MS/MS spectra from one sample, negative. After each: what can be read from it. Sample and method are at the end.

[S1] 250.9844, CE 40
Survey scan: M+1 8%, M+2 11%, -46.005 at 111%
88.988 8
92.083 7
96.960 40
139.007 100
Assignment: Best ion formula, uncertain: C5H8NaO8S-. Another ion of the same compound would help confirm this. Estimated probability 0.74. Elutes at 130 s.

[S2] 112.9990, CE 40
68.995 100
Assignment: Composition C3HN2O3-; not identified further. Some main peaks are unassigned, so the spectrum may be mixed. The spectrum may be mixed. Elutes at 131 s.

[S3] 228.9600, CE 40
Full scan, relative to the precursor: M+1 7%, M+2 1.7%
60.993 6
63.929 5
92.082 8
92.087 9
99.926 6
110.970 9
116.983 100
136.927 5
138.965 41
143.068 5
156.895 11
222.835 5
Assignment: Reads as inorganic or metal-containing ion. Estimated probability 0.80. Elutes at 133 s.

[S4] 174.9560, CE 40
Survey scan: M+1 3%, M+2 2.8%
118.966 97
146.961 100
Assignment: Likely calcium adduct ion: CaC3H3O6-. Estimated probability 0.89. Elutes at 133 s.

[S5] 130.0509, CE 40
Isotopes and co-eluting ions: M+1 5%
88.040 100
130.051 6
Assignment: Likely N-acetylalanine, CC(=O)NC(C)C(=O)O (C5H9NO3, [M-H]-). Likely class: Carboxylic acids and derivatives. A better scan would help confirm this. Estimated probability 0.73. Elutes at 134 s.
Structure candidates for C5H9NO3 [M-H]-, most likely first: 0.73 N-acetylalanine, CC(=O)NC(C)C(=O)O; 0.27 not listed

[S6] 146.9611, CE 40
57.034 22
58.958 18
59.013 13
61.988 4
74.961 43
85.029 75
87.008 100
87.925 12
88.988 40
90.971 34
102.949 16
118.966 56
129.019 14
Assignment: Reads as inorganic or metal-containing ion. Estimated probability 0.80. The spectrum may be mixed. Elutes at 135 s.

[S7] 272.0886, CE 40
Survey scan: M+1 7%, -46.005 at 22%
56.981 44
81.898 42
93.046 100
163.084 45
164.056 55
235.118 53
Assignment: Composition C10H14N3O6-; not identified further. A better scan would help confirm this. Elutes at 135 s.

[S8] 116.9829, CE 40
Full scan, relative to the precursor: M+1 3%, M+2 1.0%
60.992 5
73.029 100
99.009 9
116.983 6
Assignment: Best ion formula, uncertain: C3HO5-. Some main peaks are unassigned, so the spectrum may be mixed. Elutes at 135 s.

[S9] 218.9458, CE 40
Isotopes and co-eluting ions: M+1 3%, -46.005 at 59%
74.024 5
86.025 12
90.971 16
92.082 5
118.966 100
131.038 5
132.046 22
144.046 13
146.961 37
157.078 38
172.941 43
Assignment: Reads as inorganic or metal-containing ion. Estimated probability 0.80. Elutes at 135 s.

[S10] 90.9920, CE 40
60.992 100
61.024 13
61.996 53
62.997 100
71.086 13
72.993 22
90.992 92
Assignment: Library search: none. No formula scored well. Mass differences fit CO to 62.997. The spectrum may be mixed. Elutes at 137 s.

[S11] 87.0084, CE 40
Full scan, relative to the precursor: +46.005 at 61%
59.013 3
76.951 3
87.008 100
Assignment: Best ion formula, uncertain: C3H3O3-. A better scan would help confirm this. Estimated probability 0.73. Elutes at 137 s.
Structure candidates for C3H4O3 [M-H]-, most likely first: 0.20 Glycidic acid, O=C(O)C1CO1; 0.04 2,3-dihydroxycyclopropan-1-one, O=C1C(O)C1O; 0.76 not listed

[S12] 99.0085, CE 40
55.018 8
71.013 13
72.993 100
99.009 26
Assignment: Assigned ions: 72.993 C2HO3-, 71.013 C3H3O2-, 55.018 C3H3O-. Ion C4H3O3-, likely [M-H]- of C4H4O3; structure open. Estimated probability 0.82. Elutes at 137 s.
Structure candidates for C4H4O3 [M-H]-, most likely first: 0.44 2-hydroxybut-3-ynoic acid, C#CC(O)C(=O)O; 0.05 2H-oxete-2-carboxylic acid, O=C(O)C1C=CO1; 0.51 not listed

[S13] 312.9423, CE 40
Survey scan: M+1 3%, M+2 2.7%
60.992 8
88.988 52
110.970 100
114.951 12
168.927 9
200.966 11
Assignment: Reads as inorganic or metal-containing ion. Estimated probability 0.80. Elutes at 139 s.

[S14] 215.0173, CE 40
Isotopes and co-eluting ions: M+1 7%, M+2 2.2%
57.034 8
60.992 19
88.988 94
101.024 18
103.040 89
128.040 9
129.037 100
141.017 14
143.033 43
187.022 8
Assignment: Ion C6H6F3O5-, likely [M+CF3COO]- of C4H6O3; structure open. Another ion of the same compound would help confirm this. Estimated probability 0.89. Elutes at 140 s.

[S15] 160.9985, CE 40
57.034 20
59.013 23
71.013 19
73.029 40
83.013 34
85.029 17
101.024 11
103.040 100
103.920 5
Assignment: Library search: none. No formula scored well. The spectrum may be mixed. Elutes at 140 s.

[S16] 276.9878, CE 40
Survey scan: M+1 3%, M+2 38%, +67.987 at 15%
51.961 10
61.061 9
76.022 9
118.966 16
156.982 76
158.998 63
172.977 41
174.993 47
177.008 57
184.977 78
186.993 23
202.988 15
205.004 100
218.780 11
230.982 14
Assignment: Reads as metal adduct ion. Estimated probability 0.73. Elutes at 141 s.

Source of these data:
Sample origin: Canis lupus familiaris
Acquired on: Thermo Q Exactive Orbitrap
Material: serum
Run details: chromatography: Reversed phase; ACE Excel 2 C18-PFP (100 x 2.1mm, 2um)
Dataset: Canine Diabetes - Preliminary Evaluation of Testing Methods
